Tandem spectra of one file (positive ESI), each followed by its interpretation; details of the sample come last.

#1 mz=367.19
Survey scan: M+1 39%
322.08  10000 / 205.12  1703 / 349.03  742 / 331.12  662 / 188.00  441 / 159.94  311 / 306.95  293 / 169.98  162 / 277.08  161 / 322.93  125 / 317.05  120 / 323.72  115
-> Ion formula probably C18H27N2O6+. This spectrum alone may not be enough to confirm it. Retention time: 24.1 min. Collision energy 35.

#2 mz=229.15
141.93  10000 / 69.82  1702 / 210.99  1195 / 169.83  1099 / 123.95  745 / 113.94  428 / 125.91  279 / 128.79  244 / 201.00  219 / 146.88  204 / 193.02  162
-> Ion formula probably C11H21N2O3+. This spectrum alone may not be enough to confirm it. Retention time: 22.5 min. Collision energy 35.

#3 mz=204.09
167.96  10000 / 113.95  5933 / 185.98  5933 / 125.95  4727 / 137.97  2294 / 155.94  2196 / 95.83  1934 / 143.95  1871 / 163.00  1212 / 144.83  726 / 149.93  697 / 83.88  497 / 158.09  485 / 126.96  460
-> Ion formula probably C8H14NO5+. This spectrum alone may not be enough to confirm it. Retention time: 22.4 min. Collision energy 35.

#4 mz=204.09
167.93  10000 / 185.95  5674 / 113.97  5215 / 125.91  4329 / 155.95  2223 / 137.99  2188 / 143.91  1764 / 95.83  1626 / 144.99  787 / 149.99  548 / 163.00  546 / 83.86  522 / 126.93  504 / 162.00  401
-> Ion formula probably C8H14NO5+. This spectrum alone may not be enough to confirm it. Retention time: 20.0 min. Collision energy 35.

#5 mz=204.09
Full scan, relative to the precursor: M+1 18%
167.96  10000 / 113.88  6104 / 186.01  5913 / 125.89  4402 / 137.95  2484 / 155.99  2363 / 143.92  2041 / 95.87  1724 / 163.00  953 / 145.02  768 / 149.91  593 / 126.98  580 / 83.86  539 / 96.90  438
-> Ion formula probably C8H14NO5+. This spectrum alone may not be enough to confirm it. Retention time: 23.1 min. Collision energy 35.

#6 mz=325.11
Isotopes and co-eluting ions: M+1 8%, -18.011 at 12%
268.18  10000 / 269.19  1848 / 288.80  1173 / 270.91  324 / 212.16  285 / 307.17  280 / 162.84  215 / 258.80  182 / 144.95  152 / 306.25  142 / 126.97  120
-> Ion formula probably C12H21O10+. This spectrum alone may not be enough to confirm it. Retention time: 22.6 min. Collision energy 35.

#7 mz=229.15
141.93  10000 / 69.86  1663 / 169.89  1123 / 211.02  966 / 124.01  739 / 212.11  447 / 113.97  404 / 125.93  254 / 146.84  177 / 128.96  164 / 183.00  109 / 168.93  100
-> Ion formula probably C11H21N2O3+. This spectrum alone may not be enough to confirm it. Retention time: 23.0 min. Collision energy 35.

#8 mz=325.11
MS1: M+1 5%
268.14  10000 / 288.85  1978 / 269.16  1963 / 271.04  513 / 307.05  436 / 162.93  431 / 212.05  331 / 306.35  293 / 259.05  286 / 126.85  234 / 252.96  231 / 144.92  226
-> Ion formula probably C12H21O10+. This spectrum alone may not be enough to confirm it. Retention time: 20.3 min. Collision energy 35.

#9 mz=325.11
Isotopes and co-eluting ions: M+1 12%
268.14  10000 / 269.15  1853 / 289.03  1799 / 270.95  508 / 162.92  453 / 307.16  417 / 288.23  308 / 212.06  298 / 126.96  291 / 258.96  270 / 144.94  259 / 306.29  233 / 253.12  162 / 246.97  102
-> Ion formula probably C12H21O10+. This spectrum alone may not be enough to confirm it. Retention time: 19.8 min. Collision energy 35.

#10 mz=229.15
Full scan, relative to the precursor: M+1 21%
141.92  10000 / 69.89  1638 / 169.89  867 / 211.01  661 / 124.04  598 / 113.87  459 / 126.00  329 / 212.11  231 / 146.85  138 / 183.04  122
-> Ion formula probably C11H21N2O3+. This spectrum alone may not be enough to confirm it. Retention time: 23.0 min. Collision energy 35.

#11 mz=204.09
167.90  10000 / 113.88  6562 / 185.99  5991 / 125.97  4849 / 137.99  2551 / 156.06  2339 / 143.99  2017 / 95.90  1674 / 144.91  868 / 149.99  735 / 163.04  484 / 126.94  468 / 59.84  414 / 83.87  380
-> Ion formula probably C8H14NO5+. This spectrum alone may not be enough to confirm it. Retention time: 21.9 min. Collision energy 35.

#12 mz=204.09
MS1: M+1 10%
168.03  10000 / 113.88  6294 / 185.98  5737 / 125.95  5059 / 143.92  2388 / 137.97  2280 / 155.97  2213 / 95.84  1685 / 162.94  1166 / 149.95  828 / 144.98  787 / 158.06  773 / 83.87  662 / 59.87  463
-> Ion formula probably C8H14NO5+. This spectrum alone may not be enough to confirm it. Retention time: 22.5 min. Collision energy 35.

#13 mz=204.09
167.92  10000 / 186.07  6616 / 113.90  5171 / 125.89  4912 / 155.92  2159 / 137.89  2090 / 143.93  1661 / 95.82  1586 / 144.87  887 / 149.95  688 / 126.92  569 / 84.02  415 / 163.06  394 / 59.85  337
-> Ion formula probably C8H14NO5+. This spectrum alone may not be enough to confirm it. Retention time: 20.0 min. Collision energy 35.

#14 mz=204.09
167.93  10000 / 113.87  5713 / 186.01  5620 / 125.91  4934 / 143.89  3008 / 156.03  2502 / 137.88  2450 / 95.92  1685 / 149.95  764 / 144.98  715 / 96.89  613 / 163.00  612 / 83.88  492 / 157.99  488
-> Ion formula probably C8H14NO5+. This spectrum alone may not be enough to confirm it. Retention time: 24.1 min. Collision energy 35.

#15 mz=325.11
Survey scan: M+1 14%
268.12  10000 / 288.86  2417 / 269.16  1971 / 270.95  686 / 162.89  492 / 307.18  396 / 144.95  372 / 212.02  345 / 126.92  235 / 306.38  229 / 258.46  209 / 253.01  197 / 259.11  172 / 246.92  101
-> Ion formula probably C12H21O10+. This spectrum alone may not be enough to confirm it. Retention time: 19.8 min. Collision energy 35.

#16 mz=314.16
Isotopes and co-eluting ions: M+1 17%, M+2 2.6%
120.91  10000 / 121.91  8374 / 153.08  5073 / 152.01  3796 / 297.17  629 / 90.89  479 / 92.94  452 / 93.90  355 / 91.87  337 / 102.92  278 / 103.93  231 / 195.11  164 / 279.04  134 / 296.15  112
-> Ion formula probably C15H24NO6+. This spectrum alone may not be enough to confirm it. Retention time: 21.0 min. Collision energy 35.

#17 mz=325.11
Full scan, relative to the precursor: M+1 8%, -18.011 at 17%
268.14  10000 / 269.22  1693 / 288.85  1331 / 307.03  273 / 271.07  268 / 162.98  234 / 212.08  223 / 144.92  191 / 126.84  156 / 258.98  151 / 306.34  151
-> Ion formula probably C12H21O10+. This spectrum alone may not be enough to confirm it. Retention time: 22.2 min. Collision energy 35.

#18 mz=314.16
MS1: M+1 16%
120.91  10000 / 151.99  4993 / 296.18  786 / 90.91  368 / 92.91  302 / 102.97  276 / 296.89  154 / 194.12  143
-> Ion formula probably C15H24NO6+. This spectrum alone may not be enough to confirm it. Retention time: 23.3 min. Collision energy 35.

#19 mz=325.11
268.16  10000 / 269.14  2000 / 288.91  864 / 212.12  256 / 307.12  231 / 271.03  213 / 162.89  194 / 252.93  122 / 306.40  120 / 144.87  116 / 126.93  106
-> Ion formula probably C12H21O10+. This spectrum alone may not be enough to confirm it. Retention time: 23.3 min. Collision energy 35.

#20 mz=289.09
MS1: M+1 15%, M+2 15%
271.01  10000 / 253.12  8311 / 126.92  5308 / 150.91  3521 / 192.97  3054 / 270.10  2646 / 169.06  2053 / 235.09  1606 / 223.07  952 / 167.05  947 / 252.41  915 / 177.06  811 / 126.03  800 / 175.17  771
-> Ion formula probably C12H17O8+. This spectrum alone may not be enough to confirm it. Retention time: 24.1 min. Collision energy 35.

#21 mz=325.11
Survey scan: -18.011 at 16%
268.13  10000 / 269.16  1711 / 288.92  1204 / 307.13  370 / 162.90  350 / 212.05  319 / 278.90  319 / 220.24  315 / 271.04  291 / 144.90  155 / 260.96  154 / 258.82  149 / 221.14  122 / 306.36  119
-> Ion formula probably C12H21O10+. This spectrum alone may not be enough to confirm it. Retention time: 21.6 min. Collision energy 35.

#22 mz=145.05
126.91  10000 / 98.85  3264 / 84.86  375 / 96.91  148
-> Ion formula probably C6H9O4+. This spectrum alone may not be enough to confirm it. Retention time: 22.2 min. Collision energy 35.

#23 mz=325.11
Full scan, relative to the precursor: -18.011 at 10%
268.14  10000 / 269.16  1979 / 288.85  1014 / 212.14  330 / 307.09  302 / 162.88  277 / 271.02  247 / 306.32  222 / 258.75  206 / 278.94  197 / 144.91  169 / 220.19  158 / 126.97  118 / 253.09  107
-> Ion formula probably C12H21O10+. This spectrum alone may not be enough to confirm it. Retention time: 22.0 min. Collision energy 35.

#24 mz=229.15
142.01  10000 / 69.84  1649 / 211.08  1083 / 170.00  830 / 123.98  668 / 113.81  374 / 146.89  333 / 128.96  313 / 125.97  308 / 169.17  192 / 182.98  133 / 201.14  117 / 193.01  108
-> Ion formula probably C11H21N2O3+. This spectrum alone may not be enough to confirm it. Retention time: 22.3 min. Collision energy 35.

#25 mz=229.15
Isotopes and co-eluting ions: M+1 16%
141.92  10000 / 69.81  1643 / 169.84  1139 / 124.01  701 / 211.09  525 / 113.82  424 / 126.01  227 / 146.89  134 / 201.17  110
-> Ion formula probably C11H21N2O3+. This spectrum alone may not be enough to confirm it. Retention time: 23.6 min. Collision energy 35.

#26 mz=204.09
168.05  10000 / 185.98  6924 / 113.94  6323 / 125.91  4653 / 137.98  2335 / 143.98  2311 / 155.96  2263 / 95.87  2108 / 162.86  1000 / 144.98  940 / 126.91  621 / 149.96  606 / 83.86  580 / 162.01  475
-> Ion formula probably C8H14NO5+. This spectrum alone may not be enough to confirm it. Retention time: 22.0 min. Collision energy 35.

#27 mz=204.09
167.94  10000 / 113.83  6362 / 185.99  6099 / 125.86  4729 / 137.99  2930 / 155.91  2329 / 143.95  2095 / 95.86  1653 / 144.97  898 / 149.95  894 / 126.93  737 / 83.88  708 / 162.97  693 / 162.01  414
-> Ion formula probably C8H14NO5+. This spectrum alone may not be enough to confirm it. Retention time: 21.6 min. Collision energy 35.

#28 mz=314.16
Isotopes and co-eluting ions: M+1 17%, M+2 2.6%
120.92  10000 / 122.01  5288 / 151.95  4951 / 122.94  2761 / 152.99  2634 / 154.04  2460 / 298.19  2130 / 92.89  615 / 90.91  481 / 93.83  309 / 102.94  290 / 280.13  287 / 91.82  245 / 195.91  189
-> Ion formula probably C15H24NO6+. This spectrum alone may not be enough to confirm it. Retention time: 21.1 min. Collision energy 35.

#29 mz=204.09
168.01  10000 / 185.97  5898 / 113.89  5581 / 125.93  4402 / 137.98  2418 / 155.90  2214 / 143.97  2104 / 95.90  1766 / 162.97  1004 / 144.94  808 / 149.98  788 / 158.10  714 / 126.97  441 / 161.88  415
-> Ion formula probably C8H14NO5+. This spectrum alone may not be enough to confirm it. Retention time: 23.0 min. Collision energy 35.

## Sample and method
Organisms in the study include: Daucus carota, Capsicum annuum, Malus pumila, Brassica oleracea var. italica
Mass spectrometer: LTQ-FT (Thermo Fisher Scientific)
This injection: isolate: KDRI2022_SE62_KP011; organism: Citrus sinensis; tissue: peeled fruit
Study: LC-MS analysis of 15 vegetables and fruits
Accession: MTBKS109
